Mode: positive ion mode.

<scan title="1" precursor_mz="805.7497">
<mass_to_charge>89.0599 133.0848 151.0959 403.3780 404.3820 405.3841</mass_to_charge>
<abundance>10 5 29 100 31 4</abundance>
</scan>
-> Likely formula C24H50O4 ([2M+H]+, ion C48H101O8+). Another ion of the same compound would help confirm this. (p = 0.72). tR 504 s.
Assigned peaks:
- m/z 151.0959 C6H15O4+
- m/z 403.3780 C24H51O4+

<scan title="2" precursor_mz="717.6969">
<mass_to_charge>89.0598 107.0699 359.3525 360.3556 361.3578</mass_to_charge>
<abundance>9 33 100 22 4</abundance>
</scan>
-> Likely formula C22H46O3 ([2M+H]+, ion C44H93O6+). Another ion of the same compound would help confirm this. (p = 0.81). tR 506 s.
Assigned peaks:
- m/z 107.0699 C4H11O3+
- m/z 359.3525 C22H47O3+

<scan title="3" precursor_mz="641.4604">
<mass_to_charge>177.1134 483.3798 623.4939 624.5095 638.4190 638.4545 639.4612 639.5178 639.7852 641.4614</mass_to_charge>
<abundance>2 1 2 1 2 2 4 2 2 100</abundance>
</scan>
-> Formula: undetermined. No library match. tR 509 s.

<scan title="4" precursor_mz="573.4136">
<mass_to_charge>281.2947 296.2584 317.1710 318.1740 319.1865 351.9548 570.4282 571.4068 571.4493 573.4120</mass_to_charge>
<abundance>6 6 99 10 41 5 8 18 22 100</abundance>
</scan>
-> Ion formula probably C35H57O6+. A better scan would help confirm this. Much of the strong signal is not assigned to this ion. tR 514 s.

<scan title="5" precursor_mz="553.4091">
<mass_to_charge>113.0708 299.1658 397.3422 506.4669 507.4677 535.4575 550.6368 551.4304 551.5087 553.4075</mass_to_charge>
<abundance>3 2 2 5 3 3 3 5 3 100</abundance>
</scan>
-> Small ions: 113.0708 C5H9N2O+. Formula: undetermined. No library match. tR 516 s.

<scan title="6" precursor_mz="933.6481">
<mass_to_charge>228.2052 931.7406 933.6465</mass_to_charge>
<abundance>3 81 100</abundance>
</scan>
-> Ion formula probably C48H94NaO15+. Another ion of the same compound would help confirm this. tR 516 s.

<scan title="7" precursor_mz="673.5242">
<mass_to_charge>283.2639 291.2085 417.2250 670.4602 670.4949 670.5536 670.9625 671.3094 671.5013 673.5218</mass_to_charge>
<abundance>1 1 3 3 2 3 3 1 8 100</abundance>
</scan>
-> Formula: undetermined. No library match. tR 517 s.

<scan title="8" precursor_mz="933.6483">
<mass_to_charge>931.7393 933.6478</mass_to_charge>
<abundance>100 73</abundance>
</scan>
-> Ion formula probably C48H94NaO15+. Another ion of the same compound would help confirm this. tR 518 s.
